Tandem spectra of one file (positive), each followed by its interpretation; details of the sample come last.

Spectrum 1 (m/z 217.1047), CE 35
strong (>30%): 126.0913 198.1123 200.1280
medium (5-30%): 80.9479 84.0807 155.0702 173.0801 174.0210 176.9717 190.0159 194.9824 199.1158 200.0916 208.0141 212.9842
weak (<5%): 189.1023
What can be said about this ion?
Best ion formula, uncertain: C10H17O5+. The call may need more than this one scan. Much of the strong signal is not assigned to this ion.

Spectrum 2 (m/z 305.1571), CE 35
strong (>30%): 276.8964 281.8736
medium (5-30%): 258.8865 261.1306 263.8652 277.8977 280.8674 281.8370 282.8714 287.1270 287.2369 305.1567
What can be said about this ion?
Best ion formula, uncertain: C12H26NaO7+. Much of the strong signal is not assigned to this ion.

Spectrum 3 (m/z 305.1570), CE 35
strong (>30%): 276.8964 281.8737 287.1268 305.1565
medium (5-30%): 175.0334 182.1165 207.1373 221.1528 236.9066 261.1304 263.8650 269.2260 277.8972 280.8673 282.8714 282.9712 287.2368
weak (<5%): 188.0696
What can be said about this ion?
Best ion formula, uncertain: C12H26NaO7+. Much of the strong signal is not assigned to this ion.

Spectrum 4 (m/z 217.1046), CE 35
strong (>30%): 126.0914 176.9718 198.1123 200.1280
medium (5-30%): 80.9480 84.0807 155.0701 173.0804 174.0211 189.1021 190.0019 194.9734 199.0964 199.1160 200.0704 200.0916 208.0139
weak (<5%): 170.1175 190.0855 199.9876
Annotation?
Best ion formula, uncertain: C10H17O5+. The call may need more than this one scan. Much of the strong signal is not assigned to this ion.

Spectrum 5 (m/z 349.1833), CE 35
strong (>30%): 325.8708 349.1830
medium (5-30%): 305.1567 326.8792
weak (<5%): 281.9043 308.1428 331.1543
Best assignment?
Best ion formula, uncertain: C14H30NaO8+.

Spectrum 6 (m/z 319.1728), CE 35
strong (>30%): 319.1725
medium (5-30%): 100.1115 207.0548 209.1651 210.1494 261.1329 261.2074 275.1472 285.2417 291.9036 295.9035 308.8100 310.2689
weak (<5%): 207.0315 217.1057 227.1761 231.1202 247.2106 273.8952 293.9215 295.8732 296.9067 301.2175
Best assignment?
Best ion formula, uncertain: C13H28NaO7+.

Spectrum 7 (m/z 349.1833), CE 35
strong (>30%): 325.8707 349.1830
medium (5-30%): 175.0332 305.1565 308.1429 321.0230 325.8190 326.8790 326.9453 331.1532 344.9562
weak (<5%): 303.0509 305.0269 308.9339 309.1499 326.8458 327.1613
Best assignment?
Best ion formula, uncertain: C14H30NaO8+. Much of the strong signal is not assigned to this ion.

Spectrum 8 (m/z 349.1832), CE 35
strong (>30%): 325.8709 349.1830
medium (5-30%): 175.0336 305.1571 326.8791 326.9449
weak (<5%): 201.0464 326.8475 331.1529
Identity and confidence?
Best ion formula, uncertain: C14H30NaO8+.

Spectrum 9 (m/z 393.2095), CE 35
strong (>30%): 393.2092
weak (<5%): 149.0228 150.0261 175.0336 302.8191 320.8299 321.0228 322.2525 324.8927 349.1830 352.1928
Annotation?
[M+Na]+ of C16H34O9; best candidate, uncertain: Octaethylene glycol, OCCOCCOCCOCCOCCOCCOCCOCCO.

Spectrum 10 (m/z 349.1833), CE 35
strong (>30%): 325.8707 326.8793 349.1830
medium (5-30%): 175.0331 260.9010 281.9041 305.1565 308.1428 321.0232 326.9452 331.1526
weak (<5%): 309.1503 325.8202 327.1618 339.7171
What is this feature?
Best ion formula, uncertain: C14H30NaO8+. Much of the strong signal is not assigned to this ion.

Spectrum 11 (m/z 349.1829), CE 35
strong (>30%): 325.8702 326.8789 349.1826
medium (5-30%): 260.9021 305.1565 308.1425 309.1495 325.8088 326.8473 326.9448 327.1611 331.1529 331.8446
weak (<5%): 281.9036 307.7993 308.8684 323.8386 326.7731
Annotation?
Best ion formula, uncertain: C14H30NaO8+. Much of the strong signal is not assigned to this ion.

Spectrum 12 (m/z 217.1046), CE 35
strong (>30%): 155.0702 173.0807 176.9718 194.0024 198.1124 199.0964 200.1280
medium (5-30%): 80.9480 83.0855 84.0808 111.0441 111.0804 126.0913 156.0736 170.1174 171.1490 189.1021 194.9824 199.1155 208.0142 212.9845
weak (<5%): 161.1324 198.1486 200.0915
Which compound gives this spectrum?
Best ion formula, uncertain: C10H17O5+. The call may need more than this one scan. Much of the strong signal is not assigned to this ion.

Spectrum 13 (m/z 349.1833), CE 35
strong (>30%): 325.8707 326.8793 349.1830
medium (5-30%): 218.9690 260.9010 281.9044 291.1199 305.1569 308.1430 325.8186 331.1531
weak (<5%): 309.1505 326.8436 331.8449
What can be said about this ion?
Best ion formula, uncertain: C14H30NaO8+. Much of the strong signal is not assigned to this ion.

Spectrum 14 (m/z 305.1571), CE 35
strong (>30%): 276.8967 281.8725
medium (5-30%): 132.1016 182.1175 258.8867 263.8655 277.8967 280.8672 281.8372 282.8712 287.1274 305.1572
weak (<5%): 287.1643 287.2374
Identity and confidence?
Best ion formula, uncertain: C12H26NaO7+. Much of the strong signal is not assigned to this ion.

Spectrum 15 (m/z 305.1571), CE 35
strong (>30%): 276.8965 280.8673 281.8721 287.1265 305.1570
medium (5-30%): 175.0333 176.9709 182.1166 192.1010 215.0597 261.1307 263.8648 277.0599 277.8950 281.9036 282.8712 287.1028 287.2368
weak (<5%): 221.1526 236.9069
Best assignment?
Best ion formula, uncertain: C12H26NaO7+. Much of the strong signal is not assigned to this ion.

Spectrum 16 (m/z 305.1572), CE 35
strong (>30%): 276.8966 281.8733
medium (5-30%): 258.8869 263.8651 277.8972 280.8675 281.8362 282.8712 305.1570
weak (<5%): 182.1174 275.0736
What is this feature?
Best ion formula, uncertain: C12H26NaO7+. Much of the strong signal is not assigned to this ion.

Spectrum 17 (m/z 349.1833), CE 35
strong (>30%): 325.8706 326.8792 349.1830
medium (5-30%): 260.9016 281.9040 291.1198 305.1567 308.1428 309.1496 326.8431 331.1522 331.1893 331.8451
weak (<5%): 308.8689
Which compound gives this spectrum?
Best ion formula, uncertain: C14H30NaO8+. Much of the strong signal is not assigned to this ion.

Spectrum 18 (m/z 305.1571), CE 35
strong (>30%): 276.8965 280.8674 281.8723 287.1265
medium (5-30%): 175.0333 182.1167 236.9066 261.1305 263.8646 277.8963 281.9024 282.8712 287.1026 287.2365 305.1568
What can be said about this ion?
Best ion formula, uncertain: C12H26NaO7+. Much of the strong signal is not assigned to this ion.

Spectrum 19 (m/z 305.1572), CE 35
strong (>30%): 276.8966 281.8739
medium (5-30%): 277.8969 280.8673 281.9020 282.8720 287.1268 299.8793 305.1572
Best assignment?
Best ion formula, uncertain: C12H26NaO7+. Much of the strong signal is not assigned to this ion.
